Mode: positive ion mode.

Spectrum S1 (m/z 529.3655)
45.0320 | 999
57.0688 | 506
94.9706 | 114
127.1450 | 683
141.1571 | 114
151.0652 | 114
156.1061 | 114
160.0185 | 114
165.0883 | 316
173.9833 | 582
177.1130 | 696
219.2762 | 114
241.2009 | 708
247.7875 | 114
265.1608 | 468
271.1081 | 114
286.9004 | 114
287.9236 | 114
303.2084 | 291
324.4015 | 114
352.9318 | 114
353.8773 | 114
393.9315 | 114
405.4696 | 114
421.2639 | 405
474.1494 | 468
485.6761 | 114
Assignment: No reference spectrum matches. No confident formula. By mass alone: 57.0688 C4H9+, 45.0320 C2H5O+. RT = 14.1 min Collision energy 20.

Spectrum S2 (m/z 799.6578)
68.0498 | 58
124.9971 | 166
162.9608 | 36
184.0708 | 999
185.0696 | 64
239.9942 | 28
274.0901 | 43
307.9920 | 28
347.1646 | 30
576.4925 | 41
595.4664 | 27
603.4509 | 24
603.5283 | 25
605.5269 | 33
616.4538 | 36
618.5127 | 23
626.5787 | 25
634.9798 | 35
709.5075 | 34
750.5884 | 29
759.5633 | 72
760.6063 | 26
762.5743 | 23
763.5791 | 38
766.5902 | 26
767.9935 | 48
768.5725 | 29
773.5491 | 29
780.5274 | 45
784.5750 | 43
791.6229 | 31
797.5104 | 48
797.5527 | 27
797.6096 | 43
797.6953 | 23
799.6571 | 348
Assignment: Tentatively the lipid SM 41:2;O2 (C46H91N2O6P, [M+H]+). (p = 0.58). RT = 14.3 min Collision energy 20.
Peak formulas, by exact mass: m/z 68.0498 C4H6N+; m/z 124.9971 C4HN2O3+; m/z 184.0708 C5H15NO4P+; m/z 799.6571 C46H92N2O6P+ (precursor)

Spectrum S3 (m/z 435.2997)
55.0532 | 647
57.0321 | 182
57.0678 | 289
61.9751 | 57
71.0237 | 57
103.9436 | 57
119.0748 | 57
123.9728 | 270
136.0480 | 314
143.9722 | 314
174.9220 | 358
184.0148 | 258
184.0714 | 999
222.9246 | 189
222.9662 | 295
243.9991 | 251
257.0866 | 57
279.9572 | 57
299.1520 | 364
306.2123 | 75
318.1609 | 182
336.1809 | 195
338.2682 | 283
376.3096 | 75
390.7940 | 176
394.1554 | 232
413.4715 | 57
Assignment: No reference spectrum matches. No confident formula. By mass alone: 71.0237 C2H3N2O+, 57.0678 C4H9+, 57.0321 C3H5O+, 55.0532 C4H7+. RT = 14.2 min Collision energy 20.

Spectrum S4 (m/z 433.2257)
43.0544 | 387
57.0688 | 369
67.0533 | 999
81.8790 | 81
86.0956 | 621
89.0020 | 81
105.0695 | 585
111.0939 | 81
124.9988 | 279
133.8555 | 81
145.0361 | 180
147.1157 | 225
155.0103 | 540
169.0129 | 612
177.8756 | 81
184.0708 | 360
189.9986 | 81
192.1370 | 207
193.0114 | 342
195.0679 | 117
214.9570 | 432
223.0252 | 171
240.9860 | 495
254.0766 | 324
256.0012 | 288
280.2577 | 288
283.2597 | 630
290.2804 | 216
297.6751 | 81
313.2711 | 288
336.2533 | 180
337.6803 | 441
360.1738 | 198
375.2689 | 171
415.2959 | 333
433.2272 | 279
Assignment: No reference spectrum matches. No confident formula. By mass alone: 86.0956 C5H12N+, 57.0688 C4H9+, 43.0544 C3H7+. RT = 14.2 min Collision energy 20.

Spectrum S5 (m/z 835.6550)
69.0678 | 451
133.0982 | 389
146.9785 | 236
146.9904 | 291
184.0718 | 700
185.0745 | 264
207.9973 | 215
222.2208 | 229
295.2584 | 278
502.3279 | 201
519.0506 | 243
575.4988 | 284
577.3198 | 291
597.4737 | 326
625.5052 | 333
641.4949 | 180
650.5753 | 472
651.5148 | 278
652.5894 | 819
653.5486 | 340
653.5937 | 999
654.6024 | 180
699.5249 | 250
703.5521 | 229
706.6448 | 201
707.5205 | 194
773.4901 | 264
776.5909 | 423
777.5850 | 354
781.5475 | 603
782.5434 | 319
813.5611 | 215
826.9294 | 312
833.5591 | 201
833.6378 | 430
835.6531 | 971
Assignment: Likely the lipid SM 42:2;O2 (C47H93N2O6P, [M+Na]+). Another ion of the same compound would help confirm this. (p = 0.74). RT = 14.3 min Collision energy 20.
Peak formulas, by exact mass: m/z 69.0678 C5H9+; m/z 222.2208 C15H28N+; m/z 776.5909 C44H84NNaO6P+ (C3H9N lost); m/z 777.5850 C43H83N2NaO6P+ (C4H10 lost); m/z 835.6531 C47H93N2NaO6P+ (precursor)

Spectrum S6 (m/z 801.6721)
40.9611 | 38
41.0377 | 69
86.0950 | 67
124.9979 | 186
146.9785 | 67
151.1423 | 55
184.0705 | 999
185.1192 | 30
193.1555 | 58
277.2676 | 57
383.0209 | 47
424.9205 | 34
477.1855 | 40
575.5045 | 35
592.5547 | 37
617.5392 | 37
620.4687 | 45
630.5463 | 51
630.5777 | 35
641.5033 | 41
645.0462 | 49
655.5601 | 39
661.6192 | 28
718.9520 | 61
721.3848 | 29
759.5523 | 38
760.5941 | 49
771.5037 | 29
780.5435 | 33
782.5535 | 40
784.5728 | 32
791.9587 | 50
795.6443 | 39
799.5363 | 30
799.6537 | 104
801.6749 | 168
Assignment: Tentatively the lipid SM 41:1;O2 (C46H93N2O6P, [M+H]+). (p = 0.58). RT = 14.2 min Collision energy 20.
Peak formulas, by exact mass: m/z 41.0377 C3H5+; m/z 86.0950 C5H12N+; m/z 184.0705 C5H15NO4P+; m/z 801.6749 C46H94N2O6P+ (precursor)

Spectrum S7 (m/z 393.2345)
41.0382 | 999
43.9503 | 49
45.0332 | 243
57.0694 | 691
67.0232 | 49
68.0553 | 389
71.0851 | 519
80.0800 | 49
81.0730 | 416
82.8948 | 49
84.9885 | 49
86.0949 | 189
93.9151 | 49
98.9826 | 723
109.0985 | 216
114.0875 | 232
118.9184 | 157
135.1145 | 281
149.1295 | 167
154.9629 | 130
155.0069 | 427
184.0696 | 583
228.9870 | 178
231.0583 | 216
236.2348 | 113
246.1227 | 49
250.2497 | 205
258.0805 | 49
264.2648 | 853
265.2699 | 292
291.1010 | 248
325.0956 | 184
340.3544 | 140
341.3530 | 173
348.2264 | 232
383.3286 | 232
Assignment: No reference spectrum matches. No confident formula. By mass alone: 86.0949 C5H12N+, 71.0851 C5H11+, 57.0694 C4H9+, 45.0332 C2H5O+, 41.0382 C3H5+. RT = 14.1 min Collision energy 20.

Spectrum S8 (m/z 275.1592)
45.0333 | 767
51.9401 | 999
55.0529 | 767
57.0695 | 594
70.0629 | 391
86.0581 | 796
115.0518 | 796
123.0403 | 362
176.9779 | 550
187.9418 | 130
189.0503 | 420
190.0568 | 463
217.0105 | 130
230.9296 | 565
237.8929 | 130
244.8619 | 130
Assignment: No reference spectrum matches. No confident formula. By mass alone: 86.0581 C4H8NO+, 70.0629 C4H8N+, 57.0695 C4H9+, 55.0529 C4H7+, 45.0333 C2H5O+. RT = 14.3 min Collision energy 20.

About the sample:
Sample origin: Homo sapiens
Mass spectrometer: Bruker TIMS tof MS
Preparation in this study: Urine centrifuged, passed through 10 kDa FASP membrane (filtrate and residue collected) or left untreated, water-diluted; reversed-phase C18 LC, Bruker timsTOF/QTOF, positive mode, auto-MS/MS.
Material: urine
Extract: FASP filtrate
This injection: sample source: Urine; factor: Metabolite peak Area; chromatography: Reversed phase; Bruker Intensity Solo 1.8 C18-2 (2.1 × 100 mm 1.8 μm 90 Å)
Study: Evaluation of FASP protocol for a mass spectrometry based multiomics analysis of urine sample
